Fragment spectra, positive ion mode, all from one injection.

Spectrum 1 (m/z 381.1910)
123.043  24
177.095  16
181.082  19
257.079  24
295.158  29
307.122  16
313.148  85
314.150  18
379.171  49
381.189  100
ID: Ion formula probably C20H29O7+. This scan alone may not settle the call. Some main peaks are unassigned, so the spectrum may be mixed. tR 824 s.

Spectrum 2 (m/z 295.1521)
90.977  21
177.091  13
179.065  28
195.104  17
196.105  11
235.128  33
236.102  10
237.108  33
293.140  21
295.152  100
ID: Ion formula probably C14H24NaO5+. This scan alone may not settle the call. tR 825 s.

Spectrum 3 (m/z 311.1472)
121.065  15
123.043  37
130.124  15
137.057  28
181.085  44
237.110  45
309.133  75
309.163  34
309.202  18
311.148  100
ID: Ion formula probably C14H24NaO6+. This scan alone may not settle the call. tR 825 s.

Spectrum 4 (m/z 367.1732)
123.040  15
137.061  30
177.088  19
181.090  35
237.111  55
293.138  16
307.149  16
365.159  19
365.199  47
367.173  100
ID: Ion formula probably C17H28NaO7+. The call may need more than this one scan. tR 826 s.

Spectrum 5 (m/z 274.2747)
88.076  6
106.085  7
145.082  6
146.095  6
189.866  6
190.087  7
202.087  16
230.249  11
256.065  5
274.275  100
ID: Ion formula probably C16H36NO2+. tR 826 s.

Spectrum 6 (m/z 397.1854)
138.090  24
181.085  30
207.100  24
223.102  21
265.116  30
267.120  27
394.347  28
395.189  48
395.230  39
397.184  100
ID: Not annotated. tR 826 s.

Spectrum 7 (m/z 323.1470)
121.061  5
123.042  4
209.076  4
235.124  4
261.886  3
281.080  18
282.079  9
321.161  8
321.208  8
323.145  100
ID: Ion formula probably C15H24NaO6+. The call may need more than this one scan. tR 826 s.

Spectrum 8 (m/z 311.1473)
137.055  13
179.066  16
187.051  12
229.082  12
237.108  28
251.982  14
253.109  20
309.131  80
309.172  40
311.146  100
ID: Ion formula probably C14H24NaO6+. This scan alone may not settle the call. tR 827 s.

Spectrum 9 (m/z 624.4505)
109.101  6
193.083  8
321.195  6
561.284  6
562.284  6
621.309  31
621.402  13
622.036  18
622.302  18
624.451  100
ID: By mass alone: 109.101 C8H13+. tR 827 s.

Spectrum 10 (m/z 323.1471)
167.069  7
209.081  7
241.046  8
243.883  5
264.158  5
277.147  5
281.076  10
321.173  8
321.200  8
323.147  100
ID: Ion formula probably C15H24NaO6+. tR 828 s.

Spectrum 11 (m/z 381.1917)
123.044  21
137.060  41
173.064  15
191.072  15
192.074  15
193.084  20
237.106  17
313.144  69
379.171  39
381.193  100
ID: Ion formula probably C20H29O7+. This scan alone may not settle the call. tR 828 s.

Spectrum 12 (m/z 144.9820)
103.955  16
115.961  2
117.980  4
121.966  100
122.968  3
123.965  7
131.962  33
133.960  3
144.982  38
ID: Likely inorganic or metal-containing ion. Confidence 0.80. tR 829 s.

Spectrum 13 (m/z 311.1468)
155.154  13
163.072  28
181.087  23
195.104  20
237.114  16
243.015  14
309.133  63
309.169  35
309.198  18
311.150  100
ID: Unknown. tR 829 s.

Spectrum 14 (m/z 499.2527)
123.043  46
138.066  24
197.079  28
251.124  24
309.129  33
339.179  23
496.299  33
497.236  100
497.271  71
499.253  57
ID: By mass alone: 138.066 C6H8N3O+. tR 829 s.

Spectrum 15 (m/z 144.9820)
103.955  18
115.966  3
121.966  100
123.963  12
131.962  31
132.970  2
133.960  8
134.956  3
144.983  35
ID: Likely inorganic or metal-containing ion. Confidence 0.80. tR 830 s.

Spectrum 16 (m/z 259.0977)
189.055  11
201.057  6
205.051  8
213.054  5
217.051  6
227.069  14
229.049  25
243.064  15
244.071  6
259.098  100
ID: Ion formula C15H15O4+; adduct and structure open. This scan alone may not settle the call. tR 832 s.

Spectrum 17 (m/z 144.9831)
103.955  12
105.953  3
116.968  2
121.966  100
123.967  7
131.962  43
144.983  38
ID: Likely inorganic or metal-containing ion. Confidence 0.80. tR 832 s.

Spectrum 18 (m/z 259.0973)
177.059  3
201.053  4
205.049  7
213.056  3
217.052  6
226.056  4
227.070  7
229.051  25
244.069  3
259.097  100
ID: Ion formula C15H15O4+; adduct and structure open. This scan alone may not settle the call. Confidence 0.97. tR 833 s.
Structure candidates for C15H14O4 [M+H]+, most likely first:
- 0.10 5-Methoxyseselin, COc1cc2c(c3oc(=O)ccc13)C=CC(C)(C)O2
- 0.05 Alloxanthoxyletin, COc1cc2oc(=O)ccc2c2c1C=CC(C)(C)O2
- 0.85 not listed
Annotated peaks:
- 205.049 = C11H9O4+
- 213.056 = C13H9O3+
- 227.070 = C14H11O3+
- 229.051 = C13H9O4+
- 259.097 = C15H15O4+ (precursor)

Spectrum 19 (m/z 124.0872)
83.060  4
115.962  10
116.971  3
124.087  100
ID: Ion formula probably C6H10N3+. This scan alone may not settle the call. tR 833 s.

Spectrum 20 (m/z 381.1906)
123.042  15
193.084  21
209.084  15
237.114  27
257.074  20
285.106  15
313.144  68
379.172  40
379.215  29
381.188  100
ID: Unknown. tR 833 s.

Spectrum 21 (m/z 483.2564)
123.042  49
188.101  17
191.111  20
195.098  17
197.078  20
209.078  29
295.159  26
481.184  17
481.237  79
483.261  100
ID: Unassigned. tR 833 s.

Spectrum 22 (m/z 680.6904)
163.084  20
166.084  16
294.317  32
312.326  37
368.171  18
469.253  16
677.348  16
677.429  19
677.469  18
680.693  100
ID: Ion formula probably C44H90NO3+. This scan alone may not settle the call. tR 836 s.

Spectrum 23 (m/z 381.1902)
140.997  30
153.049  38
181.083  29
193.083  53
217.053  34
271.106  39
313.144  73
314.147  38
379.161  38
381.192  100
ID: Ion formula probably C20H29O7+. This scan alone may not settle the call. Some main peaks are unassigned, so the spectrum may be mixed. tR 836 s.

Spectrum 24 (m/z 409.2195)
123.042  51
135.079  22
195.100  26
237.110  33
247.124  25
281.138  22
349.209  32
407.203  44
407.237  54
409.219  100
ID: Ion formula probably C20H34NaO7+. The call may need more than this one scan. tR 837 s.

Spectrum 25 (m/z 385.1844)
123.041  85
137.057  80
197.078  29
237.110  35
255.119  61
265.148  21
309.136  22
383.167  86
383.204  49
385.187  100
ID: Ion formula probably C19H29O8+. This scan alone may not settle the call. Some main peaks are unassigned, so the spectrum may be mixed. tR 837 s.

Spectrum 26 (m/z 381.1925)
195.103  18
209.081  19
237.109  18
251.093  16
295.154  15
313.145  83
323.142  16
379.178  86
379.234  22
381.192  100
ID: Ion formula probably C20H29O7+. This scan alone may not settle the call. tR 839 s.

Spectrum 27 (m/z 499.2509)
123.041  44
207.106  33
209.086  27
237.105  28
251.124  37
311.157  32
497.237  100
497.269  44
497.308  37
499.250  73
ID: No confident match or formula. tR 839 s.

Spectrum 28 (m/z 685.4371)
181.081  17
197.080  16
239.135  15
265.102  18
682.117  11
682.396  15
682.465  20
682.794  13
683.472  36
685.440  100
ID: Ion formula C42H63NaO4P+; adduct and structure open. This ion alone may not settle the call. tR 840 s.

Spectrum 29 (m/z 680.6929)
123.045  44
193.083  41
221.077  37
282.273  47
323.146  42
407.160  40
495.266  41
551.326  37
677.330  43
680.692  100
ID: Ion formula probably C44H90NO3+. This scan alone may not settle the call. Some main peaks are unassigned, so the spectrum may be mixed. tR 840 s.

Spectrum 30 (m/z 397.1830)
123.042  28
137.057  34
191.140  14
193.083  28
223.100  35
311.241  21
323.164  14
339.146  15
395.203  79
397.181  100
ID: Ion formula probably C18H30NaO8+. This scan alone may not settle the call. tR 841 s.

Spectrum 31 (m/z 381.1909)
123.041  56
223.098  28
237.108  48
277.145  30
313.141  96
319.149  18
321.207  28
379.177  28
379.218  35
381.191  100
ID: Ion formula probably C20H29O7+. This scan alone may not settle the call. Some main peaks are unassigned, so the spectrum may be mixed. tR 842 s.

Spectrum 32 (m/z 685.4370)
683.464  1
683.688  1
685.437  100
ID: Ion formula C42H63NaO4P+; adduct and structure open. This ion alone may not settle the call. tR 843 s.

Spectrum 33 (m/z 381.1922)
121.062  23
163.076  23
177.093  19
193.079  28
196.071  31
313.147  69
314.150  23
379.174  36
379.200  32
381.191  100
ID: Ion formula probably C20H29O7+. This scan alone may not settle the call. Some main peaks are unassigned, so the spectrum may be mixed. tR 844 s.

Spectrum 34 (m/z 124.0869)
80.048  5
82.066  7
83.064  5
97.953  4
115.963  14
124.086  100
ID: Ion formula C6H10N3+; adduct and structure open. tR 845 s.

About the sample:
Organism or sample type: Citrus sinensis
Instrument: maXis 4G
Preparation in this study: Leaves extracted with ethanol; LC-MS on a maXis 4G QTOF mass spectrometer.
Method: maXis 4G LC-MS
Material: leaf
Extract: ethanol
Dataset: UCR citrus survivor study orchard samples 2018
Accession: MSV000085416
